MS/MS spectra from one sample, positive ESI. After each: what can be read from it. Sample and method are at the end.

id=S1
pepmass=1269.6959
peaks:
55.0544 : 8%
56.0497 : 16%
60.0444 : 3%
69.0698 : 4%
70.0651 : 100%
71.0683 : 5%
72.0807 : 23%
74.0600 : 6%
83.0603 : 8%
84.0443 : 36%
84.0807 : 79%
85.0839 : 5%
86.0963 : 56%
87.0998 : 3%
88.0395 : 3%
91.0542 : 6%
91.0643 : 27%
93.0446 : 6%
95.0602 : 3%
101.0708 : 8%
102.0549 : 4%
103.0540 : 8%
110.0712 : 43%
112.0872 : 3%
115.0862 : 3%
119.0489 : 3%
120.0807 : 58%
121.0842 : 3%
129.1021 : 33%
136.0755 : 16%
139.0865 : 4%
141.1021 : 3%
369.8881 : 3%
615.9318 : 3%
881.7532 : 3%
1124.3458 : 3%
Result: By mass alone: 136.0755 C8H10NO+, 129.1021 C6H13N2O+, 120.0807 C8H10N+, 110.0712 C5H8N3+, 103.0540 C8H7+, 101.0708 C4H9N2O+, 93.0446 C5H5N2+, 91.0542 C7H7+, 86.0963 C5H12N+, 84.0807 C5H10N+, 84.0443 C4H6NO+, 83.0603 C4H7N2+, 74.0600 C3H8NO+, 72.0807 C4H10N+, 70.0651 C4H8N+, 56.0497 C3H6N+, 55.0544 C4H7+. Often a marker: 136.0755 (tyrosine immonium), 120.0807 (phenylalanine immonium), 110.0712 (histidine immonium); isomers are possible. Formula: undetermined. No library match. RT 4.9 min.

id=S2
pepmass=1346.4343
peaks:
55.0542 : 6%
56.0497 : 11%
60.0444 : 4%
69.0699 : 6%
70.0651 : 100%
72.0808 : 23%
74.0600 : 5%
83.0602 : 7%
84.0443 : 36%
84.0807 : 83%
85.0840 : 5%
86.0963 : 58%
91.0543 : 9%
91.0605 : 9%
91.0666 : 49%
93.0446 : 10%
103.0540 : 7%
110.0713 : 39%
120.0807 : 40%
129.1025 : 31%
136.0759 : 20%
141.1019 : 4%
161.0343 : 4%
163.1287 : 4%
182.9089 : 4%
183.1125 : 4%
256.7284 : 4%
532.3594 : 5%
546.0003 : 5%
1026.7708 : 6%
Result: By mass alone: 136.0759 C8H10NO+, 129.1025 C6H13N2O+, 120.0807 C8H10N+, 110.0713 C5H8N3+, 103.0540 C8H7+, 93.0446 C5H5N2+, 91.0543 C7H7+, 86.0963 C5H12N+, 84.0807 C5H10N+, 84.0443 C4H6NO+, 83.0602 C4H7N2+, 72.0808 C4H10N+, 70.0651 C4H8N+, 69.0699 C5H9+, 56.0497 C3H6N+, 55.0542 C4H7+. Often a marker: 136.0759 (tyrosine immonium), 120.0807 (phenylalanine immonium), 110.0713 (histidine immonium); isomers are possible. Formula: undetermined. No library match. RT 4.9 min.

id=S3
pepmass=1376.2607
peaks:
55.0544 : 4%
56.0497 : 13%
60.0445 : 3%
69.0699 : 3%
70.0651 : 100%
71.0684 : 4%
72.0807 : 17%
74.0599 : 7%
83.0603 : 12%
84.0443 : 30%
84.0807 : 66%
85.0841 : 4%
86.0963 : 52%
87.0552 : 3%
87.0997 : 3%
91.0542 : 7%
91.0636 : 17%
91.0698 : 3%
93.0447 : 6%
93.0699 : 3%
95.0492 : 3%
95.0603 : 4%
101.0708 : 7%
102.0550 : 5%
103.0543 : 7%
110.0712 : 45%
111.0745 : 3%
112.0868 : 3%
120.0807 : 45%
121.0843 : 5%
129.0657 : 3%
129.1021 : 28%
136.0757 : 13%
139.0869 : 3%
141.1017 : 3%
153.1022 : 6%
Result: By mass alone: 153.1022 C8H13N2O+, 136.0757 C8H10NO+, 129.1021 C6H13N2O+, 120.0807 C8H10N+, 110.0712 C5H8N3+, 103.0543 C8H7+, 102.0550 C4H8NO2+, 101.0708 C4H9N2O+, 93.0447 C5H5N2+, 91.0542 C7H7+, 86.0963 C5H12N+, 84.0807 C5H10N+, 84.0443 C4H6NO+, 83.0603 C4H7N2+, 74.0599 C3H8NO+, 72.0807 C4H10N+, 70.0651 C4H8N+, 56.0497 C3H6N+. Often a marker: 120.0807 (phenylalanine immonium), 110.0712 (histidine immonium), 86.0963 (leucine or isoleucine immonium); isomers are possible. Formula: undetermined. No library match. RT 4.9 min.

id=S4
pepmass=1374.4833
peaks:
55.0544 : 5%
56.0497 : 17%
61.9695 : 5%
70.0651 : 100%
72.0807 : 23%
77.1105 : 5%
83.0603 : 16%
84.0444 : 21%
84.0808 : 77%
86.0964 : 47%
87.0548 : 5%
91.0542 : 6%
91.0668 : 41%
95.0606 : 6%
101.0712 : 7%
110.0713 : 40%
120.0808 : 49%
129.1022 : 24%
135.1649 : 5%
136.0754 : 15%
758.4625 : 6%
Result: By mass alone: 136.0754 C8H10NO+, 129.1022 C6H13N2O+, 120.0808 C8H10N+, 110.0713 C5H8N3+, 101.0712 C4H9N2O+, 95.0606 C5H7N2+, 91.0542 C7H7+, 86.0964 C5H12N+, 84.0808 C5H10N+, 84.0444 C4H6NO+, 83.0603 C4H7N2+, 72.0807 C4H10N+, 70.0651 C4H8N+, 56.0497 C3H6N+, 55.0544 C4H7+. Often a marker: 120.0808 (phenylalanine immonium), 110.0713 (histidine immonium), 86.0964 (leucine or isoleucine immonium); isomers are possible. Formula: undetermined. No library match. RT 5.0 min.

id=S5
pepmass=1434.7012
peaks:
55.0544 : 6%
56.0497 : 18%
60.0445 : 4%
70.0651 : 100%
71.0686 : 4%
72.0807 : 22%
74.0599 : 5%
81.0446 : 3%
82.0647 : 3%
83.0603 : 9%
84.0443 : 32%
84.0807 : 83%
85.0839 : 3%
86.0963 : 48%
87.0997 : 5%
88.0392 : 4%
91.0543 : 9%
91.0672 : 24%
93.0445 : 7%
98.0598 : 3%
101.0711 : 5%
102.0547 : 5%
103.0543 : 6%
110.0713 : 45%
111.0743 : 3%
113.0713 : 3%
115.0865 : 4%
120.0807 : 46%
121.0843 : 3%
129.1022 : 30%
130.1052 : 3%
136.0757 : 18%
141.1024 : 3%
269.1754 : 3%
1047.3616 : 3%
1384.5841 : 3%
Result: By mass alone: 136.0757 C8H10NO+, 129.1022 C6H13N2O+, 120.0807 C8H10N+, 110.0713 C5H8N3+, 103.0543 C8H7+, 102.0547 C4H8NO2+, 93.0445 C5H5N2+, 91.0543 C7H7+, 86.0963 C5H12N+, 84.0807 C5H10N+, 84.0443 C4H6NO+, 83.0603 C4H7N2+, 74.0599 C3H8NO+, 72.0807 C4H10N+, 70.0651 C4H8N+, 56.0497 C3H6N+, 55.0544 C4H7+. Often a marker: 136.0757 (tyrosine immonium), 120.0807 (phenylalanine immonium), 110.0713 (histidine immonium); isomers are possible. Formula: undetermined. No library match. RT 4.9 min.

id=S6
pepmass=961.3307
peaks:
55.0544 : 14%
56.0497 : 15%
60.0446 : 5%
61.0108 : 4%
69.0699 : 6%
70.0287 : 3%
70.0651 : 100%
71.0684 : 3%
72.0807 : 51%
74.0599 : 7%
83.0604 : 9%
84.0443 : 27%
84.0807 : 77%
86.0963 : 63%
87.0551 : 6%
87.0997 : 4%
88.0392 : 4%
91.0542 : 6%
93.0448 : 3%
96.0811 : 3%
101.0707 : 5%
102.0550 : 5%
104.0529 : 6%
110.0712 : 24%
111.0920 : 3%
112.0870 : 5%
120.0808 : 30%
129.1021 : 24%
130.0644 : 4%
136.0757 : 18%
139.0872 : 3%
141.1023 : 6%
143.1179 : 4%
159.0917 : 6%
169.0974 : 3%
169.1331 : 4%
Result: By mass alone: 159.0917 C10H11N2+, 141.1023 C7H13N2O+, 136.0757 C8H10NO+, 129.1021 C6H13N2O+, 120.0808 C8H10N+, 110.0712 C5H8N3+, 102.0550 C4H8NO2+, 101.0707 C4H9N2O+, 91.0542 C7H7+, 87.0551 C3H7N2O+, 86.0963 C5H12N+, 84.0807 C5H10N+, 84.0443 C4H6NO+, 83.0604 C4H7N2+, 74.0599 C3H8NO+, 72.0807 C4H10N+, 70.0651 C4H8N+, 69.0699 C5H9+, 56.0497 C3H6N+, 55.0544 C4H7+. Often a marker: 136.0757 (tyrosine immonium), 120.0808 (phenylalanine immonium), 110.0712 (histidine immonium); isomers are possible. Formula: undetermined. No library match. RT 5.0 min.

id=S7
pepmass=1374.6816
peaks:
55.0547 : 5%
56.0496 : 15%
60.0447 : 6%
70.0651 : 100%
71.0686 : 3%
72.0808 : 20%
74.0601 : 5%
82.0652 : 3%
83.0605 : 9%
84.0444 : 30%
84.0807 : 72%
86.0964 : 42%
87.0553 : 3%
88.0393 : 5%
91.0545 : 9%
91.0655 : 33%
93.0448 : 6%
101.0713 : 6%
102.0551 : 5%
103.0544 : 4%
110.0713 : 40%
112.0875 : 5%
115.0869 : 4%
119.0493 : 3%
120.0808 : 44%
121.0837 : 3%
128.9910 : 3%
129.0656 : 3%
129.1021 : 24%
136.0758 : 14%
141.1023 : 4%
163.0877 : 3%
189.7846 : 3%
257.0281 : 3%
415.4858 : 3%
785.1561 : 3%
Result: By mass alone: 136.0758 C8H10NO+, 129.1021 C6H13N2O+, 120.0808 C8H10N+, 110.0713 C5H8N3+, 102.0551 C4H8NO2+, 101.0713 C4H9N2O+, 93.0448 C5H5N2+, 91.0545 C7H7+, 86.0964 C5H12N+, 84.0807 C5H10N+, 84.0444 C4H6NO+, 83.0605 C4H7N2+, 72.0808 C4H10N+, 70.0651 C4H8N+, 60.0447 C2H6NO+, 56.0496 C3H6N+, 55.0547 C4H7+. Often a marker: 120.0808 (phenylalanine immonium), 110.0713 (histidine immonium), 86.0964 (leucine or isoleucine immonium); isomers are possible. Formula: undetermined. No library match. RT 4.9 min.

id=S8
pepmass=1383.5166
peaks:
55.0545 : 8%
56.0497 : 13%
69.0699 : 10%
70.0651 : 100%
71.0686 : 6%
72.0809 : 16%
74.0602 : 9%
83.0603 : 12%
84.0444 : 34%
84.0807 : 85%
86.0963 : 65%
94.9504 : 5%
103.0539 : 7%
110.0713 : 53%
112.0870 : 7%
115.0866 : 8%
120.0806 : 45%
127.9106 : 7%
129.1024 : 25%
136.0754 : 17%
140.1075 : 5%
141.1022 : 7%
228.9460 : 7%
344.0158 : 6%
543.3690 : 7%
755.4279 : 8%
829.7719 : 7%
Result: By mass alone: 141.1022 C7H13N2O+, 140.1075 C8H14NO+, 136.0754 C8H10NO+, 129.1024 C6H13N2O+, 120.0806 C8H10N+, 115.0866 C5H11N2O+, 112.0870 C5H10N3+, 110.0713 C5H8N3+, 103.0539 C8H7+, 86.0963 C5H12N+, 84.0807 C5H10N+, 84.0444 C4H6NO+, 83.0603 C4H7N2+, 74.0602 C3H8NO+, 72.0809 C4H10N+, 70.0651 C4H8N+, 69.0699 C5H9+, 56.0497 C3H6N+, 55.0545 C4H7+. Often a marker: 136.0754 (tyrosine immonium), 120.0806 (phenylalanine immonium), 110.0713 (histidine immonium); isomers are possible. Formula: undetermined. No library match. RT 4.9 min.

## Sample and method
Organism or sample type: Mus musculus
MS platform: Q Exactive
Material: kidney
Extract: 70% methanol
Genotype: Baat knockout
Study: BAAT knockout mouse metabolome
MassIVE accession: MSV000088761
